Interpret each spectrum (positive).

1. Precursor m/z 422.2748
m/z: 387.2382 Int.: 100.0 C20H35O7+ (H2O + NH3 lost), m/z: 125.0962 Int.: 78.9 C8H13O+, m/z: 189.1122 Int.: 64.7 C9H17O4+, m/z: 97.1013 Int.: 56.2 C7H13+, m/z: 245.1383 Int.: 44.4 C12H21O5+, m/z: 217.1437 Int.: 39.2 C11H21O4+, m/z: 227.1280 Int.: 37.9 C12H19O4+, m/z: 388.2415 Int.: 25.3, m/z: 369.2282 Int.: 24.0 C20H33O6+ (2 H2O + NH3 lost), m/z: 107.0856 Int.: 18.6 C8H11+, m/z: 83.0857 Int.: 17.9 C6H11+, m/z: 55.0548 Int.: 13.6 C4H7+, m/z: 143.1068 Int.: 13.4 C8H15O2+, m/z: 171.1017 Int.: 13.1 C9H15O3+, m/z: 81.0701 Int.: 10.4 C6H9+, m/z: 79.0545 Int.: 10.2 C6H7+, m/z: 258.1011 Int.: 10.1, m/z: 67.0546 Int.: 10.0 C5H7+
Tentative composition C20H40NO8+. Elutes at 3.0 min.

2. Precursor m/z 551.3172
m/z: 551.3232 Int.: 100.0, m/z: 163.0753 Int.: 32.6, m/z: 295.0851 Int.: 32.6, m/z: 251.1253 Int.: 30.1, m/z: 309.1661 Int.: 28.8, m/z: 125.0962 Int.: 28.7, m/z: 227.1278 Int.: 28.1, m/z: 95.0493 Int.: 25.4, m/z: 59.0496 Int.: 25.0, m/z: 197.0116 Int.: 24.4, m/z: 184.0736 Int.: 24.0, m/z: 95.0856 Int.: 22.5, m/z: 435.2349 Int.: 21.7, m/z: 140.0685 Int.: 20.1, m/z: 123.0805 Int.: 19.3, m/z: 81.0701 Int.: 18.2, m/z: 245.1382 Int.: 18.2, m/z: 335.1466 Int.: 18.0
Small ions: 95.0856 C7H11+, 81.0701 C6H9+, 59.0496 C3H7O+. No formula scored well. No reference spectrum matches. Elutes at 3.0 min.

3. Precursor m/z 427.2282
m/z: 427.2285 Int.: 100.0 C20H36NaO8+ (precursor), m/z: 59.0497 Int.: 15.8 C3H7O+, m/z: 99.0441 Int.: 3.2 C5H7O2+, m/z: 125.0962 Int.: 2.9 C8H13O+, m/z: 89.0598 Int.: 2.7 C4H9O2+, m/z: 211.0947 Int.: 2.6 C9H16NaO4+, m/z: 93.0701 Int.: 2.5 C7H9+, m/z: 107.0856 Int.: 2.4 C8H11+, m/z: 127.0753 Int.: 2.3 C7H11O2+, m/z: 71.0495 Int.: 2.2 C4H7O+, m/z: 109.1013 Int.: 2.2 C8H13+, m/z: 183.1017 Int.: 2.1 C10H15O3+, m/z: 95.0855 Int.: 2.0 C7H11+, m/z: 81.0701 Int.: 1.9 C6H9+, m/z: 123.1172 Int.: 1.9 C9H15+, m/z: 123.0807 Int.: 1.8 C8H11O+, m/z: 95.0492 Int.: 1.7 C6H7O+, m/z: 127.1116 Int.: 1.7 C8H15O+
C20H36NaO8+; most likely C20H36O8 as [M+Na]+. No structure assigned. Elutes at 3.0 min.

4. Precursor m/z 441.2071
m/z: 441.2088 Int.: 100.0 C20H34NaO9+ (precursor), m/z: 59.0497 Int.: 31.3 C3H7O+, m/z: 117.0910 Int.: 11.0 C6H13O2+, m/z: 115.0755 Int.: 9.1 C6H11O2+, m/z: 141.1275 Int.: 5.8 C9H17O+, m/z: 175.1331 Int.: 4.2 C9H19O3+, m/z: 57.0340 Int.: 4.0 C3H5O+, m/z: 97.0649 Int.: 2.9 C6H9O+, m/z: 95.0856 Int.: 2.7 C7H11+, m/z: 99.0442 Int.: 2.7 C5H7O2+, m/z: 125.0962 Int.: 2.6 C8H13O+, m/z: 93.0701 Int.: 2.2 C7H9+, m/z: 107.0855 Int.: 2.1 C8H11+, m/z: 89.0597 Int.: 2.0 C4H9O2+, m/z: 81.0701 Int.: 2.0 C6H9+, m/z: 123.0807 Int.: 1.9 C8H11O+, m/z: 127.0753 Int.: 1.8 C7H11O2+, m/z: 109.0649 Int.: 1.7 C7H9O+
C20H34NaO9+; most likely C20H34O9 as [M+Na]+. No structure assigned. A better scan would help confirm this. Elutes at 3.0 min.

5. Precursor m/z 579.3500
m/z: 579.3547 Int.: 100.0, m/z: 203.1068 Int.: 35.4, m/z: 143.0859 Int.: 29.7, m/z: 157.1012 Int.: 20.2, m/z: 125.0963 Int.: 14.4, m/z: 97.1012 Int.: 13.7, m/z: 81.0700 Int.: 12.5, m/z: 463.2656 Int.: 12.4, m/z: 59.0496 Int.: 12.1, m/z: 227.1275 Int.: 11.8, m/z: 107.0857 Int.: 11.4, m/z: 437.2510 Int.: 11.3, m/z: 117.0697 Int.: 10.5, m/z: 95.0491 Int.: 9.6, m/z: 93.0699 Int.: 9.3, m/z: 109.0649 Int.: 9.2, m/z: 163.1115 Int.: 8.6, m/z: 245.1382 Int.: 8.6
Small ions: 157.1012 C12H13+, 143.0859 C11H11+, 117.0697 C9H9+, 107.0857 C8H11+, 97.1012 C7H13+, 93.0699 C7H9+, 81.0700 C6H9+, 59.0496 C3H7O+. Candidate ion formulas, none certain: C30H52NaO9+, score 0.14; C32H51O9+, score 0.11. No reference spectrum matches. Elutes at 3.0 min.

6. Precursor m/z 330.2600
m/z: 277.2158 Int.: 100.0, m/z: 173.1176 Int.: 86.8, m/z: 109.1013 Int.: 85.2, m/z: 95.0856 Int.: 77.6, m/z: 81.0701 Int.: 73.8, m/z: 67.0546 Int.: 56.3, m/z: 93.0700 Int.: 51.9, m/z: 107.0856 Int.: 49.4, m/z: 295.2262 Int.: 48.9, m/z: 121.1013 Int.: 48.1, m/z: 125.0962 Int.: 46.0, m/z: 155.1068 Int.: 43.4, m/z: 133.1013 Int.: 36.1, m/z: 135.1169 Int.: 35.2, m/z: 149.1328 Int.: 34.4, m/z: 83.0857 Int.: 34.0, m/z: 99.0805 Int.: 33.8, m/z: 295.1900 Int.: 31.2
Small ions: 121.1013 C9H13+, 109.1013 C8H13+, 107.0856 C8H11+, 95.0856 C7H11+, 93.0700 C7H9+, 83.0857 C6H11+, 81.0701 C6H9+, 67.0546 C5H7+. No formula scored well. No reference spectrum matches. Elutes at 3.0 min.

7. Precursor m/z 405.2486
m/z: 125.0962 Int.: 100.0 C8H13O+, m/z: 97.1013 Int.: 78.2 C7H13+, m/z: 189.1122 Int.: 68.0 C9H17O4+, m/z: 387.2382 Int.: 52.0 C20H35O7+ (H2O lost), m/z: 245.1384 Int.: 40.9 C12H21O5+, m/z: 217.1438 Int.: 40.8 C11H21O4+, m/z: 227.1280 Int.: 36.9 C12H19O4+, m/z: 149.0963 Int.: 36.4 C10H13O+, m/z: 107.0856 Int.: 31.1 C8H11+, m/z: 55.0548 Int.: 22.1 C4H7+, m/z: 83.0857 Int.: 21.4 C6H11+, m/z: 171.1017 Int.: 21.2 C9H15O3+, m/z: 79.0545 Int.: 17.1 C6H7+, m/z: 369.2277 Int.: 14.9 C20H33O6+ (2 H2O lost), m/z: 143.1068 Int.: 13.5 C8H15O2+, m/z: 388.2416 Int.: 13.3, m/z: 67.0546 Int.: 12.0 C5H7+, m/z: 81.0701 Int.: 10.8 C6H9+
Tentative composition C20H37O8+. Elutes at 3.0 min.

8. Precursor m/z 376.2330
m/z: 258.1012 Int.: 100.0, m/z: 59.0497 Int.: 69.4 C3H7O+, m/z: 99.0442 Int.: 31.6 C5H7O2+, m/z: 197.0829 Int.: 23.6 C13H11NO+•, m/z: 105.0336 Int.: 16.0 C7H5O+, m/z: 197.0124 Int.: 13.8, m/z: 71.0495 Int.: 13.3 C4H7O+, m/z: 295.0850 Int.: 9.0, m/z: 125.0962 Int.: 8.6 C8H13O+, m/z: 107.0857 Int.: 6.9 C8H11+, m/z: 95.0855 Int.: 5.7 C7H11+, m/z: 153.0912 Int.: 5.2 C9H13O2+, m/z: 81.0701 Int.: 5.1 C6H9+, m/z: 145.0700 Int.: 5.1, m/z: 277.0750 Int.: 5.1, m/z: 123.0806 Int.: 5.1 C8H11O+, m/z: 101.0598 Int.: 4.8 C5H9O2+, m/z: 171.1017 Int.: 4.7 C9H15O3+
Composition C18H34NO7+; not identified further. A better scan would help confirm this. Elutes at 3.0 min.

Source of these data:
Source: Homo sapiens
Instrument: Q Exactive
Time: day 4
Extract: ethanol-water (9:1)
Method: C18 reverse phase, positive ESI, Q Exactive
